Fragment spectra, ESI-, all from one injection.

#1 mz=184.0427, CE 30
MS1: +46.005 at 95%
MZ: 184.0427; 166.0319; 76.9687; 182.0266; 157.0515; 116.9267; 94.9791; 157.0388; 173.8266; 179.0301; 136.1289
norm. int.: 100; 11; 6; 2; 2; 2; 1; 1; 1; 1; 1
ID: Precursor loses H2O to 166.0319. RT = 3.3 min

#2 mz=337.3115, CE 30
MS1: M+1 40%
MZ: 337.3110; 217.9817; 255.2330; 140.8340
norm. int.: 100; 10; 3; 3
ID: Ion formula probably C22H41O2-. A better scan would help confirm this. RT = 3.8 min

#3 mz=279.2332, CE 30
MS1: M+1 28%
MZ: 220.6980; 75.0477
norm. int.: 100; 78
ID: Composition C18H31O2-; not identified further. Possibly formed in the source. Some main peaks are unassigned, so the spectrum may be mixed. RT = 4.1 min

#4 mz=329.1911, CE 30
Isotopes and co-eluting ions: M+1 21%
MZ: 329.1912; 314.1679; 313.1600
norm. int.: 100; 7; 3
ann: precursor; C23H22O-•; C23H21O-
ID: Tentatively 2,4-Bis(1-methyl-1-phenylethyl)phenol, CC(C)(c1ccccc1)c1ccc(O)c(C(C)(C)c2ccccc2)c1 (C24H26O, [M-H]-). A better scan would help confirm this. RT = 4.2 min.
Structure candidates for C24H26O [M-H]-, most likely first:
  0.60 2,4-Bis(1-methyl-1-phenylethyl)phenol, CC(C)(c1ccccc1)c1ccc(O)c(C(C)(C)c2ccccc2)c1
  0.40 something else

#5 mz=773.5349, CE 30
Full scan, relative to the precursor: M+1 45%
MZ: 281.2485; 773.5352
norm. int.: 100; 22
ann: C18H33O2-; precursor
ID: C42H78O10P-; most likely C42H79O10P as [M-H]-. No structure assigned. Class: Glycerophospholipids. RT = 4.3 min

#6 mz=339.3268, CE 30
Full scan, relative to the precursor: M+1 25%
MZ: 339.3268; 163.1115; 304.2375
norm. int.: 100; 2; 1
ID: Ion formula probably C22H43O2-. Possibly formed in the source. RT = 4.3 min

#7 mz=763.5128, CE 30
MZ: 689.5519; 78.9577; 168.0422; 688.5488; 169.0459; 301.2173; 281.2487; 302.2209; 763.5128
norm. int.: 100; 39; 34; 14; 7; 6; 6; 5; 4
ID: Ion formula probably C43H73NO8P-. What was isolated is the M+1 isotope of that ion. The spectrum may be mixed. RT = 4.6 min

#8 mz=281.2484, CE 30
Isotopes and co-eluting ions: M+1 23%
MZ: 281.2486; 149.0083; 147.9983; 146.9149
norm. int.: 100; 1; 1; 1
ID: Composition C18H33O2-; not identified further. Possibly formed in the source. RT = 4.9 min

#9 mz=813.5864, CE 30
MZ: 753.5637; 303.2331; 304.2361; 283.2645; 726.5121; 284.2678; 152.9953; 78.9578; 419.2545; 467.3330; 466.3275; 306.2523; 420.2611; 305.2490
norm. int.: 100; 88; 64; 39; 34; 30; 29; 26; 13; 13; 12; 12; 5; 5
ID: Composition C45H83NO9P-; not identified further. What was isolated is the M+1 isotope of that ion. RT = 5.2 min

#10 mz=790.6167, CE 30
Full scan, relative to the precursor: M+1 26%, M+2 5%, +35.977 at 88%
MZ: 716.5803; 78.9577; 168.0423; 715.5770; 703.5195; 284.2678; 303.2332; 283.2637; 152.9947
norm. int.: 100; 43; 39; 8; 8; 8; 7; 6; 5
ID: Composition C43H86N2O8P-; not identified further. What was isolated is the M+1 isotope of that ion. RT = 5.2 min

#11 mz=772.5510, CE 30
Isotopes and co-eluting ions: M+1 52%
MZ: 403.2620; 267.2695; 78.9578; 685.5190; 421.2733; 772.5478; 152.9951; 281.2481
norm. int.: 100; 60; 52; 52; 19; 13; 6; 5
ann: C21H40O5P-; C18H35O-; -; C39H74O7P-; C21H42O6P-; precursor; C3H6O5P-; C18H33O2-
ID: Tentatively the lipid PS O-36:2 (C42H80NO9P, [M-H]-). RT = 5.3 min

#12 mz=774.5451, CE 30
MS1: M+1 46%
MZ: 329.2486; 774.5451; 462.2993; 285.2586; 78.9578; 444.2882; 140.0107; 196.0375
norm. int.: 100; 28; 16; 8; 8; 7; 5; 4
ann: C22H33O2-; precursor; C23H45NO6P-; C21H33-; -; C23H43NO5P-; -; C5H11NO5P-
ID: Tentatively the lipid PE O-40:7 (C45H78NO7P, [M-H]-). RT = 5.3 min

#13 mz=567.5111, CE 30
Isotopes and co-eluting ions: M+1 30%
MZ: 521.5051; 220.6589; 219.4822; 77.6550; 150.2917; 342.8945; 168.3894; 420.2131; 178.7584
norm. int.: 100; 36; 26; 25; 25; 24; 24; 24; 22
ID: Ion formula probably C34H67N2O4-. Some main peaks are unassigned, so the spectrum may be mixed. RT = 5.4 min

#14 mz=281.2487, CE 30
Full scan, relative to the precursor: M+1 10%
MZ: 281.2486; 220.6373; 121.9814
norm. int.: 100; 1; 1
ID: Composition C18H33O2-; not identified further. Possibly formed in the source. RT = 5.4 min

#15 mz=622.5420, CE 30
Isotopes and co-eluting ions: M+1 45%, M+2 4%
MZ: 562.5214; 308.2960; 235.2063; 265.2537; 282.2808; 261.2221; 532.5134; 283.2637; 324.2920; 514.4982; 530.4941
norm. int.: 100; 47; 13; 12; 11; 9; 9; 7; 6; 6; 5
ann: C36H68NO3-; C20H38NO-; C16H27O-; C18H33O-; C18H36NO-; C18H29O-; -; C18H35O2-; -; C35H64NO-; C35H64NO2-
ID: Tentatively the lipid Cer 36:2;O2 (C36H69NO3, [M+CH3COO]-). RT = 5.6 min

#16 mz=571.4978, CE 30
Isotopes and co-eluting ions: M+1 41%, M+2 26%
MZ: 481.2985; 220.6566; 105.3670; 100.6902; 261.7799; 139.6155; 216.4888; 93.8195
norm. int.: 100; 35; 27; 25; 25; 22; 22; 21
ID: Ion formula probably C34H68ClN2O2-. This ion alone may not settle the call. Some main peaks are unassigned, so the spectrum may be mixed. RT = 5.7 min

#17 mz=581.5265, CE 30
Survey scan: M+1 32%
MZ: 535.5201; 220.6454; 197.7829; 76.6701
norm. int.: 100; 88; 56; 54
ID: Composition C35H69N2O4-; not identified further. A better scan would help confirm this. Some main peaks are unassigned, so the spectrum may be mixed. RT = 5.8 min

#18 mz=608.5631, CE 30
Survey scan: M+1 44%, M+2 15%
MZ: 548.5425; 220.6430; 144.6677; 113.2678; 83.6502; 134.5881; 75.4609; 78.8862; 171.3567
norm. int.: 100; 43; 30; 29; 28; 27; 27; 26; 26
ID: Composition C38H74NO4-; not identified further. A better scan would help confirm this. Some main peaks are unassigned, so the spectrum may be mixed. RT = 6.2 min

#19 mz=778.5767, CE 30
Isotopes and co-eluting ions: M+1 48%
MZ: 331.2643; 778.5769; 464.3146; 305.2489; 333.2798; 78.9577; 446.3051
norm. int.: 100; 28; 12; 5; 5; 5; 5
ann: C22H35O2-; precursor; C23H47NO6P-; C20H33O2-; C22H37O2-; -; C23H45NO5P-
ID: Tentatively the lipid PE O-40:5 (C45H82NO7P, [M-H]-). RT = 6.3 min

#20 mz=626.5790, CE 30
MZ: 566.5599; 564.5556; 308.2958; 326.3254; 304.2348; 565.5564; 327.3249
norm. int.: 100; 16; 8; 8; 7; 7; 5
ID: Reads as inorganic or metal-containing ion. The spectrum may be mixed. RT = 6.4 min

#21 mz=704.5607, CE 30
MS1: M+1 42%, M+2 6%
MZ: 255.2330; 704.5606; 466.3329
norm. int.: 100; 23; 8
ann: C16H31O2-; precursor; -
ID: C39H79NO7P-; most likely C39H80NO7P as [M-H]-. No structure assigned. Class: Glycerophospholipids. RT = 6.5 min

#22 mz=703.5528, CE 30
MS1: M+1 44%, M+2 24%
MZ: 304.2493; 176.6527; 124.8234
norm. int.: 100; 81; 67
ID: Ion formula probably C43H75O7-. A better scan would help confirm this. Some main peaks are unassigned, so the spectrum may be mixed. RT = 6.7 min

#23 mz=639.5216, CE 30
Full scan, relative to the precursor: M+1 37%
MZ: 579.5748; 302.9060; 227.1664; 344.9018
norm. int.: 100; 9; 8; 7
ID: Reads as inorganic or metal-containing ion. A better scan would help confirm this. RT = 6.7 min

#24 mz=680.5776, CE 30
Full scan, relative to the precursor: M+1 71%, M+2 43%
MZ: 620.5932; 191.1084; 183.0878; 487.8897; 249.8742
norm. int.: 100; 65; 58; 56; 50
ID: Reads as inorganic or metal-containing ion. RT = 6.9 min

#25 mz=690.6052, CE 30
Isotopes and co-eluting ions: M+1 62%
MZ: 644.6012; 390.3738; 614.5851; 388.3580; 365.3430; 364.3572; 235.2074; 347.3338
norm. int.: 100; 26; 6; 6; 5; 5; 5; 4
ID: Composition C43H80NO5-; not identified further. RT = 6.9 min

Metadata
Organism or sample type: Homo sapiens
Instrument: Thermo Q Exactive HF hybrid Orbitrap
Study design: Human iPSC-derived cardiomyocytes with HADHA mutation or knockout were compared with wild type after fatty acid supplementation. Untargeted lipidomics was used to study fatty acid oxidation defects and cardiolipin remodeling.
Sample: treatment: fatty acid supplementation; mass range: lowmz; genotype: HADHA mutant; time: 6 days; method: reversed phase C18, negative mode; material: iPSC-derived cardiomyocytes
Data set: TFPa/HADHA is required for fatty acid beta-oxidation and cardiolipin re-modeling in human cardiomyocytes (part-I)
